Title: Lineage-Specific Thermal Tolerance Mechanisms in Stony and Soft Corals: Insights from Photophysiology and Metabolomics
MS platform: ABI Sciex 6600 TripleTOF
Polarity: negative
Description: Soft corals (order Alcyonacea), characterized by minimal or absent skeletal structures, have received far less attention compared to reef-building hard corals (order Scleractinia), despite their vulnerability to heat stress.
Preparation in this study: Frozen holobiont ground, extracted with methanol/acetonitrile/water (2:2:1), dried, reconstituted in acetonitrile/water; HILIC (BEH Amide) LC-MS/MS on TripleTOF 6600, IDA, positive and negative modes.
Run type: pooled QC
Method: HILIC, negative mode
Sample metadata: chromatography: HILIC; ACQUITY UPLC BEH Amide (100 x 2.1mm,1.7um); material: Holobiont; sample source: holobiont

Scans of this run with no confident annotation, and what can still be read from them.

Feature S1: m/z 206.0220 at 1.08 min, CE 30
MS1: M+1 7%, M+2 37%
(43.019,100) = C2H3O-; (45.035,92) = C2H5O-; (97.028,40) = C5H5O2-; (149.014,37); (80.968,37)
What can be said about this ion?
Tentative composition C7H9ClNO4-. Another ion of the same compound would help confirm this.

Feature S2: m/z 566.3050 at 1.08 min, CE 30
(377.243,100) = C19H38O5P-; (126.055,19) = C6H8NO2-; (252.108,14) = C9H18NO7-; (127.060,9); (423.269,6) = C24H40O4P-; (153.000,6); (251.100,5); (423.294,5); (405.267,5) = C24H37O5-; (421.268,3); (183.104,3)
Identity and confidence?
Tentative composition C26H49NO10P-.

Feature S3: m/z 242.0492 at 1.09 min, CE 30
(124.007,100) = C2H6NO3S-; (79.959,52); (87.008,42) = C3H3O3-; (61.989,40); (66.000,28); (92.013,18); (106.984,13); (80.965,7); (45.037,7); (41.006,6); (67.021,6); (138.059,6); (97.029,5) = C5H5O2-; (57.035,4)
What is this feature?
Tentative composition C10H12NO4S-. The spectrum may be mixed.

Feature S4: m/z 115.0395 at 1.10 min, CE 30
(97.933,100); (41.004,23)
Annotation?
Tentative composition C5H7O3-. Some main peaks are unassigned, so the spectrum may be mixed. The spectrum may be mixed.

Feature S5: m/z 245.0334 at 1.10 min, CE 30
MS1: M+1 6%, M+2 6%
(96.960,100) = HO4S-; (245.035,63) = precursor; (71.014,21) = C3H3O2-; (59.014,12) = C2H3O2-; (111.008,11) = C5H3O3-; (140.009,10); (89.025,8) = C3H5O3-; (79.959,8); (55.018,6) = C3H3O-; (97.028,6) = C5H5O2-; (83.015,6) = C4H3O2-; (139.008,5) = C3H7O4S-; (41.005,5) = C2HO-; (79.953,4)
Best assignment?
Tentative composition C6H13O8S-.

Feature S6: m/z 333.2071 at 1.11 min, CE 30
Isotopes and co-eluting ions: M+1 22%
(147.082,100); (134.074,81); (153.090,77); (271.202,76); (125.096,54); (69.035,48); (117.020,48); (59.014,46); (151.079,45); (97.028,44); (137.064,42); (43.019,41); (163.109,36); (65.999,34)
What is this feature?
Tentative composition C20H29O4-. Some main peaks are unassigned, so the spectrum may be mixed.

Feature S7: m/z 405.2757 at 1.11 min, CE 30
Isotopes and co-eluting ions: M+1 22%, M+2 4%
(405.276,100) = precursor; (216.090,5); (78.958,2) = O3P-; (377.244,1) = C19H38O5P- (C2H4 lost); (89.023,1); (112.039,1); (144.104,1); (45.036,1) = C2H5O-; (90.028,1); (190.047,1); (235.046,1); (167.047,1) = C5H12O4P-; (208.110,1); (117.018,1)
Which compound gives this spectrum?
Tentative composition C21H42O5P-. This scan alone may not settle the call.

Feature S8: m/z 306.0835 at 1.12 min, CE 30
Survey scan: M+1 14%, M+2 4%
(45.036,100) = C2H5O-; (89.024,76) = C3H5O3-; (117.019,34) = C4H5O4-; (43.020,24) = C2H3O-; (143.034,10) = C6H7O4-; (161.045,7) = C6H9O5-; (97.030,5) = C5H5O2-; (113.025,2)
What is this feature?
Tentative composition C11H16NO9-.
